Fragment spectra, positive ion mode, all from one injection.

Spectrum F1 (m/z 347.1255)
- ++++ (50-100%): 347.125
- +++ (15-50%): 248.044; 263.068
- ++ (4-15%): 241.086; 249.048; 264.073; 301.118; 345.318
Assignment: Tentative composition C20H20NaO4+. Observed at 8.9 min.

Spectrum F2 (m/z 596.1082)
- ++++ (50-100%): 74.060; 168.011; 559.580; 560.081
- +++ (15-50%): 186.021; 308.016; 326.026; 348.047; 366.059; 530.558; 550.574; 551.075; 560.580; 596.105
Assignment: Fragments with one fitting formula: 74.060 C3H8NO+. No confident formula. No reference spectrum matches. Observed at 9.5 min.

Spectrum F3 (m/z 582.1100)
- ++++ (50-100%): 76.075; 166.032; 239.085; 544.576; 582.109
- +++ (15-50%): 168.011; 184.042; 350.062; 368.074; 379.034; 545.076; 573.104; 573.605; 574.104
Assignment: Fragments with one fitting formula: 76.075 C3H10NO+. No confident formula. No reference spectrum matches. Observed at 9.6 min.

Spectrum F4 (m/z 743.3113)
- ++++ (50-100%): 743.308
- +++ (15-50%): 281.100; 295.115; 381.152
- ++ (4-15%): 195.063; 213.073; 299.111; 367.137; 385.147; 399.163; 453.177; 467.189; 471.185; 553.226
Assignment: Likely formula C33H52O17 ([M+Na]+, ion C33H52NaO17+). This scan alone may not settle the call. Observed at 10.3 min.
Assigned peaks: 195.063 C8H12NaO4+ | 213.073 C8H14NaO5+ | 281.100 C14H17O6+ | 295.115 C13H20NaO6+ | 367.137 C18H23O8+ | 381.152 C17H26NaO8+ | 385.147 C16H26NaO9+ | 399.163 C17H28NaO9+ | 471.185 C22H31O11+ | 743.308 C33H52NaO17+ precursor
Ranked candidates for C33H52O17 [M+Na]+: COC(=O)CC(C)OC(=O)CC(C)OC(=O)CC(C)OC(=O)CC(C)OC(=O)CC(C)OC(=O)CC(C)OC(=O)CC(C)OC(=O)CC(C)O (in silico): 11% | something else: 89%

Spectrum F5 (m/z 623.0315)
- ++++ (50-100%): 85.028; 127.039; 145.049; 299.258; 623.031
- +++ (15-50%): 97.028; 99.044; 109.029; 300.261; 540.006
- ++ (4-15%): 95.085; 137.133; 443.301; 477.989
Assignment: Fragments with one fitting formula: 145.049 C6H9O4+, 137.133 C10H17+, 127.039 C6H7O3+, 99.044 C5H7O2+, 97.028 C5H5O2+, 85.028 C4H5O2+. No confident formula. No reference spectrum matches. Observed at 10.5 min.

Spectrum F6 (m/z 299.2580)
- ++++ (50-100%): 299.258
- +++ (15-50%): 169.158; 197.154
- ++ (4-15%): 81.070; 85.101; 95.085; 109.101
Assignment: Likely formula C18H34O3 ([M+H]+, ion C18H35O3+). Observed at 10.6 min.
Assigned peaks: 81.070 C6H9+ | 85.101 C6H13+ | 95.085 C7H11+ | 109.101 C8H13+ | 169.158 C11H21O+ | 197.154 C12H21O2+ | 299.258 C18H35O3+ precursor

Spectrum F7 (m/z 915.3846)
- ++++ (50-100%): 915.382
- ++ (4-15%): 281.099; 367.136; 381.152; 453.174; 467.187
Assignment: Likely formula C41H64O21 ([M+Na]+, ion C41H64NaO21+). Observed at 11.4 min.
Assigned peaks: 281.099 C12H18NaO6+ | 367.136 C16H24NaO8+ | 381.152 C19H25O8+ | 453.174 C22H29O10+ | 467.187 C21H32NaO10+ | 915.382 C41H64NaO21+ precursor

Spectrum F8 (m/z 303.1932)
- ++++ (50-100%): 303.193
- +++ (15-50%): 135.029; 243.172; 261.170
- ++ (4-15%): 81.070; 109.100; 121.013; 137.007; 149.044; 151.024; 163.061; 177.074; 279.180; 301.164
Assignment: Precursor loses C2H4O2 to 243.172. Fragments with one fitting formula: 81.070 C6H9+. No confident formula. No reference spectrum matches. Observed at 12.0 min.

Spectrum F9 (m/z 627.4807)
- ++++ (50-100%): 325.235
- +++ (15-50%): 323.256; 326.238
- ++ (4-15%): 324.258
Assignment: Tentative composition C34H68NaO8+. Observed at 13.0 min.
Assigned peaks: 323.256 C18H36NaO3+ | 325.235 C17H34NaO4+

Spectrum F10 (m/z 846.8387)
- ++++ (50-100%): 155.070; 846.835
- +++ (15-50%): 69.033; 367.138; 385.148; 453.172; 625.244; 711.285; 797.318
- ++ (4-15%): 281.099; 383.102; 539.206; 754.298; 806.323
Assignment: Fragments with one fitting formula: 155.070 C8H11O3+, 69.033 C4H5O+. No confident formula. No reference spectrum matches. Observed at 14.3 min.

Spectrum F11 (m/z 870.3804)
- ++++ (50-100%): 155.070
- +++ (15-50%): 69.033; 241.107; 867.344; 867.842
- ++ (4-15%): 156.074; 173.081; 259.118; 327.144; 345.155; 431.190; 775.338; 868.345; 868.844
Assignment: Fragments with one fitting formula: 173.081 C9H9N4+, 155.070 C8H11O3+, 69.033 C4H5O+. No confident formula. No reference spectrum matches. Observed at 14.6 min.

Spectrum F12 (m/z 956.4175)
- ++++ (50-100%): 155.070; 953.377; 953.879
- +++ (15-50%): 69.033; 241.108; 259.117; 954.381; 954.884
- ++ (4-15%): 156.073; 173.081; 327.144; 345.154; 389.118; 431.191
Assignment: Fragments with one fitting formula: 155.070 C8H11O3+, 69.033 C4H5O+. No confident formula. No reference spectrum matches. Observed at 15.0 min.

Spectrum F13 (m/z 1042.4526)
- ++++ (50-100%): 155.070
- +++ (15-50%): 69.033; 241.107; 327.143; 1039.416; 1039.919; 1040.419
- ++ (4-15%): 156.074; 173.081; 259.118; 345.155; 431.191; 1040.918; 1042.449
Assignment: Fragments with one fitting formula: 155.070 C8H11O3+, 69.033 C4H5O+. No confident formula. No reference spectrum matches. Observed at 15.4 min.

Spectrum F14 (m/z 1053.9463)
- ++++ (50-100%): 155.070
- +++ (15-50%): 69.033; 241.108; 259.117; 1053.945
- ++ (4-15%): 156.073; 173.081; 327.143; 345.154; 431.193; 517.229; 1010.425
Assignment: Fragments with one fitting formula: 155.070 C8H11O3+, 69.033 C4H5O+. No confident formula. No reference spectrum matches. Observed at 15.5 min.

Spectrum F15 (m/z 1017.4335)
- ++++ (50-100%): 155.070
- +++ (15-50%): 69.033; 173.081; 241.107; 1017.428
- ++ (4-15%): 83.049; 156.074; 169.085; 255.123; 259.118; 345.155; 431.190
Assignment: Fragments with one fitting formula: 173.081 C8H13O4+, 155.070 C8H11O3+, 83.049 C5H7O+, 69.033 C4H5O+. No confident formula. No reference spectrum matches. Observed at 15.5 min.

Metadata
Acquired on: impact II
Method: positive mode, impact II
Run type: blank
Data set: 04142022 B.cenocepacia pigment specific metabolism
